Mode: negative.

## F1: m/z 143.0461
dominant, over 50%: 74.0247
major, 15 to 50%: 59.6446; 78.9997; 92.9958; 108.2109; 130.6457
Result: Tentative composition C5H7N2O3-. Some main peaks are unassigned, so the spectrum may be mixed. Retention 5.4 min. Energy setting: 57.

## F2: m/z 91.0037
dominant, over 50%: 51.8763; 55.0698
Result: Tentative composition C2H3O4-. A better scan would help confirm this. Some main peaks are unassigned, so the spectrum may be mixed. Retention 5.4 min. Energy setting: 57.

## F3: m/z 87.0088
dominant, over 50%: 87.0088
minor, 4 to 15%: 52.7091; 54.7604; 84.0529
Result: The ion is C3H3O3-. A better scan would help confirm this. Retention 5.4 min. Energy setting: 57.

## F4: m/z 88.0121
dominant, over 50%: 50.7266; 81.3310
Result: Tentative composition C3H3O3-. The selected precursor is its M+1 isotope peak. Retention 5.4 min. Energy setting: 57.

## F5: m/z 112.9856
dominant, over 50%: 68.9957 [CF3- loss of CO2]
trace, up to 4%: 112.9855 [precursor]
Result: Tentatively Trifluoroacetic acid, O=C(O)C(F)(F)F (C2HF3O2, [M-H]-). Class: Carboxylic acids and derivatives. A better scan would help confirm this. Confidence 0.54. Retention 5.4 min. Energy setting: 57.
Possible structures for C2HF3O2 [M-H]- (probability): Trifluoroacetic acid, O=C(O)C(F)(F)F: 0.54 | 2,2-difluoro-2-hydroxyacetyl fluoride, O=C(F)C(O)(F)F: 0.09 | 3,3,4-trifluorodioxetane, FC1OOC1(F)F: 0.03 | other: 0.34

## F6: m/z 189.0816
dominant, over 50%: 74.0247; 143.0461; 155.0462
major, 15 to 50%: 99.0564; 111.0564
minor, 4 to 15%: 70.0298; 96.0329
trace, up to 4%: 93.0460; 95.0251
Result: Not annotated. The spectrum may be mixed. Retention 5.4 min. Energy setting: 57.

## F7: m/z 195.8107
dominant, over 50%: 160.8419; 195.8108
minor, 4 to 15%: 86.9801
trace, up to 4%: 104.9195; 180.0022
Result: Reads as inorganic or metal-containing ion. Confidence 0.65. Retention 5.4 min. Energy setting: 57.

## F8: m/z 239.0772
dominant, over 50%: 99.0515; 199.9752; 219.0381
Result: Tentative composition C8H15O8-. Some main peaks are unassigned, so the spectrum may be mixed. Retention 5.4 min. Energy setting: 57.

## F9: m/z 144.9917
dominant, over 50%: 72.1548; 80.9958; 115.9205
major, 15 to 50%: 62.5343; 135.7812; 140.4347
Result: Tentative composition C3HF4O2-. Some main peaks are unassigned, so the spectrum may be mixed. The spectrum may be mixed. Retention 5.4 min. Energy setting: 57.

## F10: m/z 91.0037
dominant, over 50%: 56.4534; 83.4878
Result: Tentative composition C2H3O4-. A better scan would help confirm this. Some main peaks are unassigned, so the spectrum may be mixed. Retention 5.4 min. Energy setting: 57.

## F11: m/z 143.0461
dominant, over 50%: 74.0248 [C2H4NO2- loss of C3H3NO]
minor, 4 to 15%: 70.8876; 92.9956; 102.0388
Result: Likely formula C5H8N2O3 ([M-H]-, ion C5H7N2O3-). Confidence 0.79. Retention 5.4 min. Energy setting: 57.

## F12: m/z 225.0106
dominant, over 50%: 74.0248 [C2H4NO2-]; 155.0462 [C6H7N2O3- loss of H3ClS]; 189.0342 [C6H9N2O3S- loss of HCl]
major, 15 to 50%: 143.0462 [C5H7N2O3- loss of CH3ClS]
minor, 4 to 15%: 70.0301 [C3H4NO-]; 99.0567 [C4H7N2O-]; 130.1402
Result: Likely formula C6H10N2O3S ([M+Cl]-, ion C6H10ClN2O3S-). Class: Carboxylic acids and derivatives. Confidence 0.79. Retention 5.4 min. Energy setting: 57.
Possible structures for C6H10N2O3S [M+Cl]- (probability): 2-[[(4R)-1,3-thiazolidine-4-carbonyl]amino]acetic acid, O=C(O)CNC(=O)C1CSCN1 (in silico): 0.14 | other: 0.86

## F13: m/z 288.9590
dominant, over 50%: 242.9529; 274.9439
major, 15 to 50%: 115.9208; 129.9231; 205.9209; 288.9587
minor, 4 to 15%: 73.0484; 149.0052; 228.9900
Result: Reads as inorganic or metal-containing ion. Confidence 0.80. Retention 5.4 min. Energy setting: 57.

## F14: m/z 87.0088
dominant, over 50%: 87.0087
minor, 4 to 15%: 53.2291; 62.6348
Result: The ion is C3H3O3-. A better scan would help confirm this. Retention 5.4 min. Energy setting: 57.

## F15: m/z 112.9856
dominant, over 50%: 68.9957 [CF3- loss of CO2]
trace, up to 4%: 112.9856 [precursor]
Result: Tentatively Trifluoroacetic acid, O=C(O)C(F)(F)F (C2HF3O2, [M-H]-). Class: Carboxylic acids and derivatives. A better scan would help confirm this. Confidence 0.51. Retention 5.5 min. Energy setting: 57.
Possible structures for C2HF3O2 [M-H]- (probability): Trifluoroacetic acid, O=C(O)C(F)(F)F: 0.51 | 2,2-difluoro-2-hydroxyacetyl fluoride, O=C(F)C(O)(F)F: 0.08 | difluoromethyl carbonofluoridate, O=C(F)OC(F)F: 0.03 | other: 0.38

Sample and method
Organism or sample type: Homo sapiens
Acquired on: Thermo Q Exactive HF hybrid Orbitrap
Preparation in this study: Cells washed in PBS, scraped, extracted in ice-cold methanol with internal lipid standards; HILIC metabolomics and lipidomics on Q Exactive HF, positive and negative mode separately, full MS-ddMS2.
Sample: treatment: mock infection (DMEM only); time: 4 days; strain: A549; material: A549 cells; genotype: Human
Title: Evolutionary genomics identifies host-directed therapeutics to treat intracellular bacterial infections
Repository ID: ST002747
